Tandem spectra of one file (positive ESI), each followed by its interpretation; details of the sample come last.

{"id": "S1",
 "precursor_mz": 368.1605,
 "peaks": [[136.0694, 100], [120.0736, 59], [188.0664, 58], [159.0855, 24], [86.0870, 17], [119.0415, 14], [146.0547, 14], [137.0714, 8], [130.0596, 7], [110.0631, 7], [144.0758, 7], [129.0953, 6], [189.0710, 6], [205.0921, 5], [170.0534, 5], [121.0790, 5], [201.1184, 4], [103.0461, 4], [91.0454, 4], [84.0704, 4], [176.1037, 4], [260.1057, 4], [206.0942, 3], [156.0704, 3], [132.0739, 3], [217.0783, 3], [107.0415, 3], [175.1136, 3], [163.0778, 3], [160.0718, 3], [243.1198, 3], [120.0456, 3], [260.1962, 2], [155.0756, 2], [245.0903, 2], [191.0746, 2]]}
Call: Best ion formula, uncertain: C20H22N3O4+. Much of the strong signal is not assigned to this ion. RT = 3.7 min

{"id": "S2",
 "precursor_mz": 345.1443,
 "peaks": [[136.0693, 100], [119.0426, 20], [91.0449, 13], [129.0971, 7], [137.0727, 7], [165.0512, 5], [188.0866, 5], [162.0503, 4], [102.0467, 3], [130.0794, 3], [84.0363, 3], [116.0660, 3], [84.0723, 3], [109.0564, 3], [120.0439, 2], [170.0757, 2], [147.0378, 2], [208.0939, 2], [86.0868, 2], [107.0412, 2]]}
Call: The ion is C18H21N2O5+. A better scan would help confirm this. Much of the strong signal is not assigned to this ion. RT = 2.9 min

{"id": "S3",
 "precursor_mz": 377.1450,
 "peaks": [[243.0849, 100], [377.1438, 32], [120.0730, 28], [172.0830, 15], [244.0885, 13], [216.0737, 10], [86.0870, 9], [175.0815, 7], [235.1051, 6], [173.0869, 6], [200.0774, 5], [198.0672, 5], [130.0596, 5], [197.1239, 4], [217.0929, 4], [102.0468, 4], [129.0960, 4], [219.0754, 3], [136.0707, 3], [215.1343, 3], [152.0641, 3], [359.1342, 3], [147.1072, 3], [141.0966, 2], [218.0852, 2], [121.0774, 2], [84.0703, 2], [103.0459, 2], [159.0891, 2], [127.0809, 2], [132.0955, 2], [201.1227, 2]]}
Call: [M+H]+ of C17H20N4O6; best candidate, uncertain: Riboflavin, Cc1cc2nc3c(=O)[nH]c(=O)nc-3n(CC(O)C(O)C(O)CO)c2cc1C. A better scan would help confirm this. Confidence 0.58. RT = 3.7 min.
Peaks: m/z 198.0672 C11H8N3O+ | m/z 243.0849 C9H13N3O5+• | m/z 377.1438 C17H21N4O6+ precursor
Possible structures for C17H20N4O6 [M+H]+ (probability): Riboflavin, Cc1cc2nc3c(=O)[nH]c(=O)nc-3n(CC(O)C(O)C(O)CO)c2cc1C 58% | something else 42%

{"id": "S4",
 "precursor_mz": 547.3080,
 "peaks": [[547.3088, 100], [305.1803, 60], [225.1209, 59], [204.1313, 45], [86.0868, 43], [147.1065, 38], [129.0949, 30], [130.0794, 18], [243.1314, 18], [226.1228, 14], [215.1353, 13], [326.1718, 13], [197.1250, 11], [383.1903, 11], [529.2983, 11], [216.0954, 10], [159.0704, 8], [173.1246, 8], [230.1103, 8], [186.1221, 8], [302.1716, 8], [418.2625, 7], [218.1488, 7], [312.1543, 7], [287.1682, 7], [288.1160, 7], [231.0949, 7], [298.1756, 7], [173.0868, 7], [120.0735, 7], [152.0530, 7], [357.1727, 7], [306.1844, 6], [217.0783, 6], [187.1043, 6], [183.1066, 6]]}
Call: Best ion formula, uncertain: C23H43N6O9+. Confidence 0.54. RT = 3.1 min.
Peaks: m/z 197.1250 C5H17N4O4+ | m/z 216.0954 C6H12N6O3+• | m/z 231.0949 C4H15N4O7+ | m/z 243.1314 C6H19N4O6+ | m/z 287.1682 C7H23N6O6+ | m/z 288.1160 C6H18N5O8+ | m/z 298.1756 C14H24N3O4+ | m/z 302.1716 C13H24N3O5+ | m/z 305.1803 C12H25N4O5+ | m/z 326.1718 C15H24N3O5+ | m/z 357.1727 C10H25N6O8+ | m/z 529.2983 C23H41N6O8+ | m/z 547.3088 C23H43N6O9+ precursor

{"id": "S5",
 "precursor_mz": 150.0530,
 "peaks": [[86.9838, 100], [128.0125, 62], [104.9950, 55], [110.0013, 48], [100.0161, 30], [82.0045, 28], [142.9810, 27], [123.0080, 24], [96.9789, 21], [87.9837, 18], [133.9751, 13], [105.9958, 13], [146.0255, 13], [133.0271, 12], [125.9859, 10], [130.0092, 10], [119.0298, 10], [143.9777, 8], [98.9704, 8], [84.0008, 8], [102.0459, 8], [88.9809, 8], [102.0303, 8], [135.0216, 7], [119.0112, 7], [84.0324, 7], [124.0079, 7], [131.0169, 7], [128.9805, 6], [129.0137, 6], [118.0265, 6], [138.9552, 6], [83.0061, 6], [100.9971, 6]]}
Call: Precursor loses NH3 to 133.0271, C2H7N to 104.9950. RT = 0.6 min

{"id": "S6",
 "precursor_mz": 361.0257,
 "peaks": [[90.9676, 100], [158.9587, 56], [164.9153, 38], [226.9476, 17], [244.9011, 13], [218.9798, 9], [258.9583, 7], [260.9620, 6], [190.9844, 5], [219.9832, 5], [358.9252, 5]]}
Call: Reads as inorganic or metal-containing ion. Confidence 0.65. RT = 0.5 min

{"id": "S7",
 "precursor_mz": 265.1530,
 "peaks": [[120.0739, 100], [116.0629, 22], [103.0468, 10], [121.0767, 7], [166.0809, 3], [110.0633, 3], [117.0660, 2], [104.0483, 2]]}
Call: Best ion formula, uncertain: C14H21N2O3+. Much of the strong signal is not assigned to this ion. RT = 3.5 min

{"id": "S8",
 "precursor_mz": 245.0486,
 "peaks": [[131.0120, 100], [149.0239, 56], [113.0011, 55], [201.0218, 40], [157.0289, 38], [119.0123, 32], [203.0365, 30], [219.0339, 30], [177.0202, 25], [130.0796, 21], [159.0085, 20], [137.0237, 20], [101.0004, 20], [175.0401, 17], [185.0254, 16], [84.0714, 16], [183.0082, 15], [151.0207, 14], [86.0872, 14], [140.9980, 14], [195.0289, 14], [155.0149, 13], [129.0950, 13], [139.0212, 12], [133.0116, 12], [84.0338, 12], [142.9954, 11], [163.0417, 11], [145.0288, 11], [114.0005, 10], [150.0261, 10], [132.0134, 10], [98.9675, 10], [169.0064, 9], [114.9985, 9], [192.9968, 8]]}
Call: Likely calcium adduct ion: CaC13H12NNa+. Confidence 0.51. RT = 0.9 min

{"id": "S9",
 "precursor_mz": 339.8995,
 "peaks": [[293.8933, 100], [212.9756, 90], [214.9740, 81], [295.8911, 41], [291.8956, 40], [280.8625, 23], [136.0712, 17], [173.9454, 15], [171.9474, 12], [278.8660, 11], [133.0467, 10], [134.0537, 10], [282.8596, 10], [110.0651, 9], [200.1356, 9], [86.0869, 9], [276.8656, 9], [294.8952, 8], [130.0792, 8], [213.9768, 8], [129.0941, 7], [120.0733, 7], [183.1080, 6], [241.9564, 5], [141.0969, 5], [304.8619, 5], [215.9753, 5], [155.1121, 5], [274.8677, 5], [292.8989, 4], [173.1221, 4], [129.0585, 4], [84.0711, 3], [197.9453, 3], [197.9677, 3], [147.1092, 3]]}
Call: Reads as inorganic or metal-containing ion. Confidence 0.80. RT = 3.2 min

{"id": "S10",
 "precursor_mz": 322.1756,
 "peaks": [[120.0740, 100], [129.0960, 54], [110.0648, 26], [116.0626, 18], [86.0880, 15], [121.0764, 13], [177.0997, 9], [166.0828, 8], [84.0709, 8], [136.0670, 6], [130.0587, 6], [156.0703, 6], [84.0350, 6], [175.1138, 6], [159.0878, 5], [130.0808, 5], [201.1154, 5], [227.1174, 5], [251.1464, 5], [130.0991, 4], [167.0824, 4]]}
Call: Best ion formula, uncertain: C16H24N3O4+. Another ion of the same compound would help confirm this. Much of the strong signal is not assigned to this ion. RT = 3.7 min

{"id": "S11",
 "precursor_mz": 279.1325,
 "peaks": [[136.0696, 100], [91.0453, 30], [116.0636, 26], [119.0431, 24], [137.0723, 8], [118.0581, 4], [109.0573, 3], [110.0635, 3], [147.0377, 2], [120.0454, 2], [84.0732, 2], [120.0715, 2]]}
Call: Best ion formula, uncertain: C14H19N2O4+. A better scan would help confirm this. Much of the strong signal is not assigned to this ion. RT = 2.1 min

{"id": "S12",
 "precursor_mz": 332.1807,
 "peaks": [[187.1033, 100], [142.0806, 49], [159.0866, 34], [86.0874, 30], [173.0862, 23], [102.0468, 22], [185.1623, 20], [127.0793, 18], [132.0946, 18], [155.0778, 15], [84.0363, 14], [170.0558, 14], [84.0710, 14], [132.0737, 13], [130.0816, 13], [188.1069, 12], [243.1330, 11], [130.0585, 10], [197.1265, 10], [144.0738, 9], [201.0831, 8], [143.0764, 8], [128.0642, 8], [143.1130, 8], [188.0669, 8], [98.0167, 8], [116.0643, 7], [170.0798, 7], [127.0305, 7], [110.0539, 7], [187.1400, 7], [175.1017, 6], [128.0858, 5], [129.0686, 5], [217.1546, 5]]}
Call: Best ion formula, uncertain: C14H26N3O6+. A better scan would help confirm this. RT = 2.8 min

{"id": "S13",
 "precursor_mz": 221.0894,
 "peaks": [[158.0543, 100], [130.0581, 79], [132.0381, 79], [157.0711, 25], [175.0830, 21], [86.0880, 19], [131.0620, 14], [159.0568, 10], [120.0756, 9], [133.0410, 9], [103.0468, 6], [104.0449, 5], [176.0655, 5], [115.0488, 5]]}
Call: Precursor loses CH2O2 to 175.0830. Candidate ion formulas, none certain: C9H12F3N2O+ (57% of fragment height). RT = 1.5 min

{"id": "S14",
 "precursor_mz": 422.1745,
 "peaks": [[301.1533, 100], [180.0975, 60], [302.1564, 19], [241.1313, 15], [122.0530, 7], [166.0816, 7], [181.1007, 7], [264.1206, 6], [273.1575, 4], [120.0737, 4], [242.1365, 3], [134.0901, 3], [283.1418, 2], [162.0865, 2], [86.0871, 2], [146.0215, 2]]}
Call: Best ion formula, uncertain: C20H28N3O5S+. Confidence 0.62. RT = 3.8 min.
Peaks: m/z 166.0816 C4H12N3O4+ | m/z 180.0975 C5H14N3O4+ | m/z 241.1313 C12H19NO4+• | m/z 301.1533 C17H21N2O3+

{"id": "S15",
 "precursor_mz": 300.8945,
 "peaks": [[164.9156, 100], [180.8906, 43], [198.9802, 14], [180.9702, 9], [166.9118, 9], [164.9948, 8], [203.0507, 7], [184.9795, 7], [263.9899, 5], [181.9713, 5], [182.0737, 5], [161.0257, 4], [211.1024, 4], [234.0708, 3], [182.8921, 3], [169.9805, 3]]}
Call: Reads as inorganic or metal-containing ion. Confidence 0.65. RT = 0.6 min

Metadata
Sample origin: Kyphosus vaigiensis
Mass spectrometer: maXis
Preparation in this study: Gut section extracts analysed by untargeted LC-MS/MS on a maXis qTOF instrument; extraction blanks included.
Treatment: Gracilaria diet
Setting: farmed
Material: hindgut
Study: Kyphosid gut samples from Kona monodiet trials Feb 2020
Tags: fish, seaweed, digestion, metabolomics
Repository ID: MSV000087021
